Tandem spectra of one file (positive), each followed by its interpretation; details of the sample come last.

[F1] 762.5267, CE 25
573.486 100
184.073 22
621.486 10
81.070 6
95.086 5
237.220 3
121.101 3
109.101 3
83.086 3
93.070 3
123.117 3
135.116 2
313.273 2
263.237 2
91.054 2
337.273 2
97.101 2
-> Ion formula C40H77NO10P+; adduct and structure open. Elutes at 7.0 min.

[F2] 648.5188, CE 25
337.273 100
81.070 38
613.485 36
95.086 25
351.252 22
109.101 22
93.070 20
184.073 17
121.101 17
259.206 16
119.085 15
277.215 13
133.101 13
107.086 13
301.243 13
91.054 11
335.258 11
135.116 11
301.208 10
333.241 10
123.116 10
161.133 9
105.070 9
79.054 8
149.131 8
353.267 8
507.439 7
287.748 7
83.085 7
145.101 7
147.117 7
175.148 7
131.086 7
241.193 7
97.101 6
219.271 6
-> Ion formula C39H70NO6+; adduct and structure open. Elutes at 7.0 min.
Peaks:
  79.054: C6H7+
  81.070: C6H9+
  83.085: C6H11+
  91.054: C7H7+
  93.070: C7H9+
  95.086: C7H11+
  97.101: C7H13+
  105.070: C8H9+
  107.086: C8H11+
  109.101: C8H13+
  119.085: C9H11+
  121.101: C9H13+
  131.086: C10H11+
  133.101: C10H13+
  135.116: C10H15+
  145.101: C11H13+
  147.117: C11H15+
  161.133: C12H17+
  175.148: C13H19+
  184.073: C9H12O4+•
  259.206: C18H27O+
  335.258: C21H35O3+
  613.485: C39H65O5+ (loss of H2O + NH3)

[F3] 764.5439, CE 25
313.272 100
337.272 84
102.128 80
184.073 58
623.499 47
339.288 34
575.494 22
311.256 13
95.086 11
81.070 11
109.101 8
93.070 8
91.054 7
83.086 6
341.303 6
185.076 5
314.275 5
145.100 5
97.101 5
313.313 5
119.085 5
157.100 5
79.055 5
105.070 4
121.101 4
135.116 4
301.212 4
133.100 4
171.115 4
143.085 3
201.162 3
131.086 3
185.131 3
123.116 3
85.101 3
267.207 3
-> Small ions: 109.101 C8H13+, 102.128 C6H16N+, 97.101 C7H13+, 95.086 C7H11+, 93.070 C7H9+, 91.054 C7H7+, 83.086 C6H11+, 81.070 C6H9+. Elutes at 7.1 min.

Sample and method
Organism or sample type: Mus musculus
Mass spectrometer: Thermo Q Exactive Plus Orbitrap
Sample: treatment: 24 h fasting, no NAC; material: liver; genotype: wild type; method: positive mode, reversed phase C18; chromatography: Reversed phase; ACQUITY UPLC CSH C18 (100 x 2.1mm,1.7um)
Title: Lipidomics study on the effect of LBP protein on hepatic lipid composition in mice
